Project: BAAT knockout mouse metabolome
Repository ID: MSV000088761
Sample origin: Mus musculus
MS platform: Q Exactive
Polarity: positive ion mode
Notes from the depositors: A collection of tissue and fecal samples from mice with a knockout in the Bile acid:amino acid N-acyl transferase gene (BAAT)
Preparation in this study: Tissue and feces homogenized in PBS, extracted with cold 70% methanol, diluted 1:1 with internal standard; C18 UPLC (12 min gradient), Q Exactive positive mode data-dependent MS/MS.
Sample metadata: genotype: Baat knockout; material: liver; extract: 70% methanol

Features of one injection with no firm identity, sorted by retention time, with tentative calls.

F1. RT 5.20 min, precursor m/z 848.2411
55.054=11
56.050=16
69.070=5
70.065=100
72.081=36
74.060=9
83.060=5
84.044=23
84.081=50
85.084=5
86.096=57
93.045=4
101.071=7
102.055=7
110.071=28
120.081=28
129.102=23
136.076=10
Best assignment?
Low-mass fragments fit 136.076 C8H10NO+, 129.102 C6H13N2O+, 120.081 C8H10N+, 110.071 C5H8N3+, 102.055 C4H8NO2+, 101.071 C4H9N2O+, 86.096 C5H12N+, 84.081 C5H10N+, 84.044 C4H6NO+, 83.060 C4H7N2+, 74.060 C3H8NO+, 72.081 C4H10N+, 70.065 C4H8N+, 56.050 C3H6N+, 55.054 C4H7+. No formula scored well. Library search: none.

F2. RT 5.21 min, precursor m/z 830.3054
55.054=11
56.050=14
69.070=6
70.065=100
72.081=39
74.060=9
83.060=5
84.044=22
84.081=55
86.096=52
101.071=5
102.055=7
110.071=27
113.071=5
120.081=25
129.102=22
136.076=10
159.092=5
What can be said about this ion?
Low-mass fragments fit 159.092 C10H11N2+, 136.076 C8H10NO+, 129.102 C6H13N2O+, 120.081 C8H10N+, 110.071 C5H8N3+, 102.055 C4H8NO2+, 101.071 C4H9N2O+, 86.096 C5H12N+, 84.081 C5H10N+, 84.044 C4H6NO+, 74.060 C3H8NO+, 72.081 C4H10N+, 70.065 C4H8N+, 69.070 C5H9+, 56.050 C3H6N+, 55.054 C4H7+. No formula scored well. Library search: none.

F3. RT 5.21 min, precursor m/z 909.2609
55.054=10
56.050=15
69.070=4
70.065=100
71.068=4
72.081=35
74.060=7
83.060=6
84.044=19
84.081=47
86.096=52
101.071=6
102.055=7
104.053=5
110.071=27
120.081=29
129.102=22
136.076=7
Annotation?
Low-mass fragments fit 136.076 C8H10NO+, 129.102 C6H13N2O+, 120.081 C8H10N+, 110.071 C5H8N3+, 102.055 C4H8NO2+, 101.071 C4H9N2O+, 86.096 C5H12N+, 84.081 C5H10N+, 84.044 C4H6NO+, 83.060 C4H7N2+, 74.060 C3H8NO+, 72.081 C4H10N+, 70.065 C4H8N+, 56.050 C3H6N+, 55.054 C4H7+. No formula scored well. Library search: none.

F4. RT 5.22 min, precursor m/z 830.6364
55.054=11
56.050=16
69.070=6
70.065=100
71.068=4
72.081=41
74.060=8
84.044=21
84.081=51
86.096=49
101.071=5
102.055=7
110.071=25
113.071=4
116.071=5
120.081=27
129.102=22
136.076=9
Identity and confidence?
Low-mass fragments fit 136.076 C8H10NO+, 129.102 C6H13N2O+, 120.081 C8H10N+, 110.071 C5H8N3+, 102.055 C4H8NO2+, 86.096 C5H12N+, 84.081 C5H10N+, 84.044 C4H6NO+, 74.060 C3H8NO+, 72.081 C4H10N+, 70.065 C4H8N+, 69.070 C5H9+, 56.050 C3H6N+, 55.054 C4H7+. No formula scored well. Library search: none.

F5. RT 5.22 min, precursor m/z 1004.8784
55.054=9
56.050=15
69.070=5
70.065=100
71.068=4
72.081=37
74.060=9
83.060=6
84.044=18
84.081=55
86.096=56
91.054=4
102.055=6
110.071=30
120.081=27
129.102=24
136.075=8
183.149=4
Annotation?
Low-mass fragments fit 136.075 C8H10NO+, 129.102 C6H13N2O+, 120.081 C8H10N+, 110.071 C5H8N3+, 102.055 C4H8NO2+, 86.096 C5H12N+, 84.081 C5H10N+, 84.044 C4H6NO+, 83.060 C4H7N2+, 74.060 C3H8NO+, 72.081 C4H10N+, 70.065 C4H8N+, 56.050 C3H6N+, 55.054 C4H7+. No formula scored well. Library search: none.

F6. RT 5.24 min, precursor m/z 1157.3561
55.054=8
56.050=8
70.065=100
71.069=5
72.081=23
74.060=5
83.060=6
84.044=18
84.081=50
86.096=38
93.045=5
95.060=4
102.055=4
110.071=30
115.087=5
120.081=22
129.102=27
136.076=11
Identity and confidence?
Low-mass fragments fit 136.076 C8H10NO+, 129.102 C6H13N2O+, 120.081 C8H10N+, 110.071 C5H8N3+, 86.096 C5H12N+, 84.081 C5H10N+, 84.044 C4H6NO+, 83.060 C4H7N2+, 74.060 C3H8NO+, 72.081 C4H10N+, 70.065 C4H8N+, 56.050 C3H6N+, 55.054 C4H7+. No formula scored well. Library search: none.

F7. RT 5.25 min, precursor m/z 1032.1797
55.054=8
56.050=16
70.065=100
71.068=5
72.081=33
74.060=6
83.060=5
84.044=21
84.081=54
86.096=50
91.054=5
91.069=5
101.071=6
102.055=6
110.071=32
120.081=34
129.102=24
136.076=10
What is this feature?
Low-mass fragments fit 136.076 C8H10NO+, 129.102 C6H13N2O+, 120.081 C8H10N+, 110.071 C5H8N3+, 102.055 C4H8NO2+, 101.071 C4H9N2O+, 86.096 C5H12N+, 84.081 C5H10N+, 84.044 C4H6NO+, 74.060 C3H8NO+, 72.081 C4H10N+, 70.065 C4H8N+, 56.050 C3H6N+, 55.054 C4H7+. No formula scored well. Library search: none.

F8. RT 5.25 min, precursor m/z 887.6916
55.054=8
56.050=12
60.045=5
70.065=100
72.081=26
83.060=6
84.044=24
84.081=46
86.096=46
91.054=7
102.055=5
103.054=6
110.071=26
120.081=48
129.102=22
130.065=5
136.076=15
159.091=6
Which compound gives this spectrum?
Low-mass fragments fit 159.091 C10H11N2+, 136.076 C8H10NO+, 130.065 C9H8N+, 129.102 C6H13N2O+, 120.081 C8H10N+, 110.071 C5H8N3+, 103.054 C8H7+, 102.055 C4H8NO2+, 91.054 C7H7+, 86.096 C5H12N+, 84.081 C5H10N+, 84.044 C4H6NO+, 83.060 C4H7N2+, 72.081 C4H10N+, 70.065 C4H8N+, 56.050 C3H6N+, 55.054 C4H7+. No formula scored well. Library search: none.

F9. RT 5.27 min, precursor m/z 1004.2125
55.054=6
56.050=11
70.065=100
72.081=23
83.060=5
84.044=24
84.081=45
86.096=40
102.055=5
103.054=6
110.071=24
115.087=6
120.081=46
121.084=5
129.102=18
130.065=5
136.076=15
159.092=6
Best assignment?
Low-mass fragments fit 159.092 C10H11N2+, 136.076 C8H10NO+, 130.065 C9H8N+, 129.102 C6H13N2O+, 120.081 C8H10N+, 115.087 C5H11N2O+, 110.071 C5H8N3+, 103.054 C8H7+, 86.096 C5H12N+, 84.081 C5H10N+, 84.044 C4H6NO+, 72.081 C4H10N+, 70.065 C4H8N+, 56.050 C3H6N+, 55.054 C4H7+. No formula scored well. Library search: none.

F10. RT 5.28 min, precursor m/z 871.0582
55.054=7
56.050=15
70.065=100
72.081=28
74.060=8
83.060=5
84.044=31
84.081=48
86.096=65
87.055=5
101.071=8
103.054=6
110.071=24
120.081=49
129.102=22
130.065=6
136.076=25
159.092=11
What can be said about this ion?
Low-mass fragments fit 159.092 C10H11N2+, 136.076 C8H10NO+, 130.065 C9H8N+, 129.102 C6H13N2O+, 120.081 C8H10N+, 110.071 C5H8N3+, 103.054 C8H7+, 101.071 C4H9N2O+, 87.055 C3H7N2O+, 86.096 C5H12N+, 84.081 C5H10N+, 84.044 C4H6NO+, 83.060 C4H7N2+, 74.060 C3H8NO+, 72.081 C4H10N+, 70.065 C4H8N+, 56.050 C3H6N+, 55.054 C4H7+. No formula scored well. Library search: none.

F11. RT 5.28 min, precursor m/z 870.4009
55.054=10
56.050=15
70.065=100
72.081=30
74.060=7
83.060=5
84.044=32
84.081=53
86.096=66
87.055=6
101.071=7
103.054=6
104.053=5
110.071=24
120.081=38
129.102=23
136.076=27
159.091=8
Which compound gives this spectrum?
Low-mass fragments fit 159.091 C10H11N2+, 136.076 C8H10NO+, 129.102 C6H13N2O+, 120.081 C8H10N+, 110.071 C5H8N3+, 103.054 C8H7+, 101.071 C4H9N2O+, 87.055 C3H7N2O+, 86.096 C5H12N+, 84.081 C5H10N+, 84.044 C4H6NO+, 83.060 C4H7N2+, 74.060 C3H8NO+, 72.081 C4H10N+, 70.065 C4H8N+, 56.050 C3H6N+, 55.054 C4H7+. No formula scored well. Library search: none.

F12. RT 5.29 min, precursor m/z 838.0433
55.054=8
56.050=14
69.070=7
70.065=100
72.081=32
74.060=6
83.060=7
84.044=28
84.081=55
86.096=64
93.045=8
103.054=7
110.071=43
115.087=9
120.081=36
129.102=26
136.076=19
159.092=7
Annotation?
Low-mass fragments fit 159.092 C10H11N2+, 136.076 C8H10NO+, 129.102 C6H13N2O+, 120.081 C8H10N+, 115.087 C5H11N2O+, 110.071 C5H8N3+, 103.054 C8H7+, 93.045 C5H5N2+, 86.096 C5H12N+, 84.081 C5H10N+, 84.044 C4H6NO+, 83.060 C4H7N2+, 74.060 C3H8NO+, 72.081 C4H10N+, 70.065 C4H8N+, 69.070 C5H9+, 56.050 C3H6N+, 55.054 C4H7+. No formula scored well. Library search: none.

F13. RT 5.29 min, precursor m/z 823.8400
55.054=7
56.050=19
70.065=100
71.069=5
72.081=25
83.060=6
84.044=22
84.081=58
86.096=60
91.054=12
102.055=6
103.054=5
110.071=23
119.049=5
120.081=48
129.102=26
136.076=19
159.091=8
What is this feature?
Low-mass fragments fit 159.091 C10H11N2+, 136.076 C8H10NO+, 129.102 C6H13N2O+, 120.081 C8H10N+, 110.071 C5H8N3+, 103.054 C8H7+, 102.055 C4H8NO2+, 91.054 C7H7+, 86.096 C5H12N+, 84.081 C5H10N+, 84.044 C4H6NO+, 83.060 C4H7N2+, 72.081 C4H10N+, 70.065 C4H8N+, 56.050 C3H6N+, 55.054 C4H7+. No formula scored well. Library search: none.

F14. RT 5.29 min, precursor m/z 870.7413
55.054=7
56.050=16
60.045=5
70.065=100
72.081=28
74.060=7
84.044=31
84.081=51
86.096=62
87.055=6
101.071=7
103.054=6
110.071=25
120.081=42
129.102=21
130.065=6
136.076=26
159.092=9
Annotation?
Low-mass fragments fit 159.092 C10H11N2+, 136.076 C8H10NO+, 130.065 C9H8N+, 129.102 C6H13N2O+, 120.081 C8H10N+, 110.071 C5H8N3+, 103.054 C8H7+, 101.071 C4H9N2O+, 87.055 C3H7N2O+, 86.096 C5H12N+, 84.081 C5H10N+, 84.044 C4H6NO+, 74.060 C3H8NO+, 72.081 C4H10N+, 70.065 C4H8N+, 56.050 C3H6N+, 55.054 C4H7+. No formula scored well. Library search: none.

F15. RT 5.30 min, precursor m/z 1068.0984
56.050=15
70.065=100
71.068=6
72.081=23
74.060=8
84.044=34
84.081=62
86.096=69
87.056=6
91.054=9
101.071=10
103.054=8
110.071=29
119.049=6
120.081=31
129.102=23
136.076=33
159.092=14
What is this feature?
Low-mass fragments fit 159.092 C10H11N2+, 136.076 C8H10NO+, 129.102 C6H13N2O+, 120.081 C8H10N+, 110.071 C5H8N3+, 103.054 C8H7+, 101.071 C4H9N2O+, 91.054 C7H7+, 87.056 C3H7N2O+, 86.096 C5H12N+, 84.081 C5H10N+, 84.044 C4H6NO+, 74.060 C3H8NO+, 72.081 C4H10N+, 70.065 C4H8N+, 56.050 C3H6N+. No formula scored well. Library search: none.

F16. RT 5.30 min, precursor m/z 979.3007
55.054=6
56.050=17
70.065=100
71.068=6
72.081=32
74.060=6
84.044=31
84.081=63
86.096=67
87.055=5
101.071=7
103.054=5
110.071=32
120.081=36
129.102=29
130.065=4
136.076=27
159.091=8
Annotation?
Low-mass fragments fit 159.091 C10H11N2+, 136.076 C8H10NO+, 129.102 C6H13N2O+, 120.081 C8H10N+, 110.071 C5H8N3+, 101.071 C4H9N2O+, 87.055 C3H7N2O+, 86.096 C5H12N+, 84.081 C5H10N+, 84.044 C4H6NO+, 74.060 C3H8NO+, 72.081 C4H10N+, 70.065 C4H8N+, 56.050 C3H6N+, 55.054 C4H7+. No formula scored well. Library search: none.

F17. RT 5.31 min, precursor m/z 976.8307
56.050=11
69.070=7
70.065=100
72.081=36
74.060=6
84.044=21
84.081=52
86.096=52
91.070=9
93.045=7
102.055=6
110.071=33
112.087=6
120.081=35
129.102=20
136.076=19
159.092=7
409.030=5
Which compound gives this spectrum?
Low-mass fragments fit 159.092 C10H11N2+, 136.076 C8H10NO+, 129.102 C6H13N2O+, 120.081 C8H10N+, 110.071 C5H8N3+, 102.055 C4H8NO2+, 93.045 C5H5N2+, 86.096 C5H12N+, 84.081 C5H10N+, 84.044 C4H6NO+, 74.060 C3H8NO+, 72.081 C4H10N+, 70.065 C4H8N+, 69.070 C5H9+, 56.050 C3H6N+. No formula scored well. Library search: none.

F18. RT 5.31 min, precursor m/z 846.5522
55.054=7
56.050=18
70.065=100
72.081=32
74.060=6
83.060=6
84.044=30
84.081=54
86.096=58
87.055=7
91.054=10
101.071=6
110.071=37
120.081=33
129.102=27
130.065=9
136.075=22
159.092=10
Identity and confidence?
Low-mass fragments fit 159.092 C10H11N2+, 136.075 C8H10NO+, 130.065 C9H8N+, 129.102 C6H13N2O+, 120.081 C8H10N+, 110.071 C5H8N3+, 101.071 C4H9N2O+, 91.054 C7H7+, 87.055 C3H7N2O+, 86.096 C5H12N+, 84.081 C5H10N+, 84.044 C4H6NO+, 83.060 C4H7N2+, 74.060 C3H8NO+, 72.081 C4H10N+, 70.065 C4H8N+, 56.050 C3H6N+, 55.054 C4H7+. No formula scored well. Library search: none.

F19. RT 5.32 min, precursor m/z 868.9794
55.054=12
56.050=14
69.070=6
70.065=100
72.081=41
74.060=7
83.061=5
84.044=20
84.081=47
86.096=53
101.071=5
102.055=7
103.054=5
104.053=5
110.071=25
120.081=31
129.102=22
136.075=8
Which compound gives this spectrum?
Low-mass fragments fit 136.075 C8H10NO+, 129.102 C6H13N2O+, 120.081 C8H10N+, 110.071 C5H8N3+, 102.055 C4H8NO2+, 86.096 C5H12N+, 84.081 C5H10N+, 84.044 C4H6NO+, 83.061 C4H7N2+, 74.060 C3H8NO+, 72.081 C4H10N+, 70.065 C4H8N+, 69.070 C5H9+, 56.050 C3H6N+, 55.054 C4H7+. No formula scored well. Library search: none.

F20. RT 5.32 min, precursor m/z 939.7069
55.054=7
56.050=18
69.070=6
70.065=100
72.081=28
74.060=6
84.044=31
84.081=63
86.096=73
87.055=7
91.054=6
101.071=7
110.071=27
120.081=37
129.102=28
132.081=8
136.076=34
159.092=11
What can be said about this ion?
Low-mass fragments fit 159.092 C10H11N2+, 136.076 C8H10NO+, 132.081 C9H10N+, 129.102 C6H13N2O+, 120.081 C8H10N+, 110.071 C5H8N3+, 101.071 C4H9N2O+, 91.054 C7H7+, 87.055 C3H7N2O+, 86.096 C5H12N+, 84.081 C5H10N+, 84.044 C4H6NO+, 74.060 C3H8NO+, 72.081 C4H10N+, 70.065 C4H8N+, 69.070 C5H9+, 56.050 C3H6N+, 55.054 C4H7+. No formula scored well. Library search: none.

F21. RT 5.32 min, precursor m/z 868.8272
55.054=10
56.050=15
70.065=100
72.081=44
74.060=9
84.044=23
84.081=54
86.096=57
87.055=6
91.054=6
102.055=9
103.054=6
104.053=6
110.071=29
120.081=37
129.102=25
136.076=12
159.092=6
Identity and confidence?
Low-mass fragments fit 159.092 C10H11N2+, 136.076 C8H10NO+, 129.102 C6H13N2O+, 120.081 C8H10N+, 110.071 C5H8N3+, 103.054 C8H7+, 102.055 C4H8NO2+, 91.054 C7H7+, 87.055 C3H7N2O+, 86.096 C5H12N+, 84.081 C5H10N+, 84.044 C4H6NO+, 74.060 C3H8NO+, 72.081 C4H10N+, 70.065 C4H8N+, 56.050 C3H6N+, 55.054 C4H7+. No formula scored well. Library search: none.

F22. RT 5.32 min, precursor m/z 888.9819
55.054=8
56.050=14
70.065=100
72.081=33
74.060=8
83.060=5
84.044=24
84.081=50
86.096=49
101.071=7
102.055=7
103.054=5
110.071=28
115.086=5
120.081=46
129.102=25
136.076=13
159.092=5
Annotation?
Low-mass fragments fit 136.076 C8H10NO+, 129.102 C6H13N2O+, 120.081 C8H10N+, 110.071 C5H8N3+, 103.054 C8H7+, 102.055 C4H8NO2+, 101.071 C4H9N2O+, 86.096 C5H12N+, 84.081 C5H10N+, 84.044 C4H6NO+, 83.060 C4H7N2+, 74.060 C3H8NO+, 72.081 C4H10N+, 70.065 C4H8N+, 56.050 C3H6N+, 55.054 C4H7+. No formula scored well. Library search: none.

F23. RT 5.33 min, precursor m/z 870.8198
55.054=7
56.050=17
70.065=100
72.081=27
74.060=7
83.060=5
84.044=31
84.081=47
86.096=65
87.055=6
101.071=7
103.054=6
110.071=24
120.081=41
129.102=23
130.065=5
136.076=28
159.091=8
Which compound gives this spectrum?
Low-mass fragments fit 159.091 C10H11N2+, 136.076 C8H10NO+, 130.065 C9H8N+, 129.102 C6H13N2O+, 120.081 C8H10N+, 110.071 C5H8N3+, 103.054 C8H7+, 101.071 C4H9N2O+, 87.055 C3H7N2O+, 86.096 C5H12N+, 84.081 C5H10N+, 84.044 C4H6NO+, 74.060 C3H8NO+, 72.081 C4H10N+, 70.065 C4H8N+, 56.050 C3H6N+, 55.054 C4H7+. No formula scored well. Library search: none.

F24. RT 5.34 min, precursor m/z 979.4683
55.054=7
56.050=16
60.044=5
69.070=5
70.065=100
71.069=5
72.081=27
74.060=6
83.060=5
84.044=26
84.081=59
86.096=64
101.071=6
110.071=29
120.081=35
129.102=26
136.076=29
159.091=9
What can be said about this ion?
Low-mass fragments fit 159.091 C10H11N2+, 136.076 C8H10NO+, 129.102 C6H13N2O+, 120.081 C8H10N+, 110.071 C5H8N3+, 101.071 C4H9N2O+, 86.096 C5H12N+, 84.081 C5H10N+, 84.044 C4H6NO+, 74.060 C3H8NO+, 72.081 C4H10N+, 70.065 C4H8N+, 69.070 C5H9+, 56.050 C3H6N+, 55.054 C4H7+. No formula scored well. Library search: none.

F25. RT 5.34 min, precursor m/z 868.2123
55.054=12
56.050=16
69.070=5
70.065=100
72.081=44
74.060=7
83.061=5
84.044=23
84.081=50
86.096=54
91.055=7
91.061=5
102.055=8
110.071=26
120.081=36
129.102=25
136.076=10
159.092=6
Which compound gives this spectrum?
Low-mass fragments fit 159.092 C10H11N2+, 136.076 C8H10NO+, 129.102 C6H13N2O+, 120.081 C8H10N+, 110.071 C5H8N3+, 102.055 C4H8NO2+, 91.055 C7H7+, 86.096 C5H12N+, 84.081 C5H10N+, 84.044 C4H6NO+, 74.060 C3H8NO+, 72.081 C4H10N+, 70.065 C4H8N+, 56.050 C3H6N+, 55.054 C4H7+. No formula scored well. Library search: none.
